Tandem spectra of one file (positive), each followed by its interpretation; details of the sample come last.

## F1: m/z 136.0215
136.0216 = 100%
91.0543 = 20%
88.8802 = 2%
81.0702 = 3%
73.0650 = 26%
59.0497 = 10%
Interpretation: Tentative composition C7H6NS+. Observed at 479 s.

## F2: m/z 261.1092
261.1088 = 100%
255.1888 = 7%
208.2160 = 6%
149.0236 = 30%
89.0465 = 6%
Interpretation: Tentative composition C13H18NaO4+. Observed at 546 s.

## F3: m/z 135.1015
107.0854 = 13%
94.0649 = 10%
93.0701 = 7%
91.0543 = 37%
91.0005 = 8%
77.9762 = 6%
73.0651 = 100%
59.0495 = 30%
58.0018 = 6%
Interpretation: [M+H]+ of C6H14O3, probably 2-(2-Ethoxyethoxy)ethanol, CCOCCOCCO. Class: Organooxygen compounds. Observed at 507 s.
Ranked candidates for C6H14O3 [M+H]+: 2-(2-Ethoxyethoxy)ethanol, CCOCCOCCO (0.80) | not listed (0.20)

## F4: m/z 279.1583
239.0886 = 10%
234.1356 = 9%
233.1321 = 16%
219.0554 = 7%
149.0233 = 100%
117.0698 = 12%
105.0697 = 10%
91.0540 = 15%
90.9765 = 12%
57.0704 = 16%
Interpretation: Ion C16H23O4+, likely [M+H]+ of C16H22O4; structure open. Class: Benzene and substituted derivatives. Observed at 530 s.
Ranked candidates for C16H22O4 [M+H]+: Diisobutyl phthalate, CC(C)COC(=O)c1ccccc1C(=O)OCC(C)C (0.21) | Dibutyl phthalate, CCCCOC(=O)c1ccccc1C(=O)OCCCC (0.04) | Octyl hydrogen phthalate, CCCCCCCCOC(=O)c1ccccc1C(=O)O (0.04) | not listed (0.71)

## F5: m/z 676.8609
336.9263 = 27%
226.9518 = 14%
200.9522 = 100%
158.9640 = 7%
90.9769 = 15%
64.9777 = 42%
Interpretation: Reads as inorganic or metal-containing ion. Observed at 524 s.

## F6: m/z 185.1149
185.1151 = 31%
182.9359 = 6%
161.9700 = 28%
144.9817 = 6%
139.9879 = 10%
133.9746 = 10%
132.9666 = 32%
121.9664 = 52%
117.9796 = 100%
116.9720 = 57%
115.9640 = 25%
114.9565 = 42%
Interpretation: Reads as inorganic or metal-containing ion. Observed at 556 s.

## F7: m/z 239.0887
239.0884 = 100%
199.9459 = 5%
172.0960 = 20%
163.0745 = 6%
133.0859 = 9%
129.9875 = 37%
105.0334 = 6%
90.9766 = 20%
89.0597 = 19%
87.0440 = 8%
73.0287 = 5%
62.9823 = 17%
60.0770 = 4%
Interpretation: Tentative composition C10H16NaO5+. This spectrum alone may not be enough to confirm it. Observed at 539 s.

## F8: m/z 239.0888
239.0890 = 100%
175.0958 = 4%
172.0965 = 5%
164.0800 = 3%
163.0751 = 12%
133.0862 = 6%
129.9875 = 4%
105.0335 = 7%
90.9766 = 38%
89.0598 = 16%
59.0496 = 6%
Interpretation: Tentative composition C10H16NaO5+. This spectrum alone may not be enough to confirm it. Observed at 490 s.

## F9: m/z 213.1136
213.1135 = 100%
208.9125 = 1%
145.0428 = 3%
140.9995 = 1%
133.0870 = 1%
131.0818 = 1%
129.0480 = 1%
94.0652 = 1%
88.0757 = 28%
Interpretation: Tentative composition C12H13N4+. This ion alone may not settle the call. Observed at 559 s.

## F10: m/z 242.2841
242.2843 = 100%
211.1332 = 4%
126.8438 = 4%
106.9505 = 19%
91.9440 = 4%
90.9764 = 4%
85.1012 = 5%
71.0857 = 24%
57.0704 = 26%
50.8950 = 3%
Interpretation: Ion formula C16H36N+; adduct and structure open. Class: Organonitrogen compounds. This scan alone may not settle the call. Observed at 483 s.

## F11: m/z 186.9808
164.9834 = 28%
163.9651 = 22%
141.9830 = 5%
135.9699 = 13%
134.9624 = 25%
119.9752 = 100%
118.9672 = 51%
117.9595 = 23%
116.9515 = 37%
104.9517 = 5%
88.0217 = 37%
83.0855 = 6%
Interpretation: Reads as inorganic or metal-containing ion. Observed at 483 s.

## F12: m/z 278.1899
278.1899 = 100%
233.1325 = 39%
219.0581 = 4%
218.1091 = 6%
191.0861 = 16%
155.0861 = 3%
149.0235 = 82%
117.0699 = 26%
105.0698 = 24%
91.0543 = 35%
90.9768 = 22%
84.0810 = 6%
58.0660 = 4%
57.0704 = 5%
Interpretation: Ion formula C20H24N+; adduct and structure open. Class: Dibenzocycloheptenes. Observed at 504 s.

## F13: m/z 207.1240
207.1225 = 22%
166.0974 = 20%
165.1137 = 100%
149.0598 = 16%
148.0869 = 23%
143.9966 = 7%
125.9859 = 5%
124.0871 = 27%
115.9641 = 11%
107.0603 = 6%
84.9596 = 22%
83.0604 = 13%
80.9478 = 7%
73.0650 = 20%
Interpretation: Peaks explained: 166.0974 C8H12N3O+, 165.1137 C8H13N4+, 148.0869 C8H10N3+, 124.0871 C6H10N3+. Ion C10H15N4O+, likely [M+H]+ of C10H14N4O; structure open. Observed at 515 s.

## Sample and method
Mass spectrometer: Q Exactive
Preparation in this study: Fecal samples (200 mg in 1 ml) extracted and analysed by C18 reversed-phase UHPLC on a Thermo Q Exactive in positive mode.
Method: C18 RP UHPLC positive, Q Exactive
Run type: standard
Material: standard mix
Study: Neurogerm Core buffer-stored samples.
Repository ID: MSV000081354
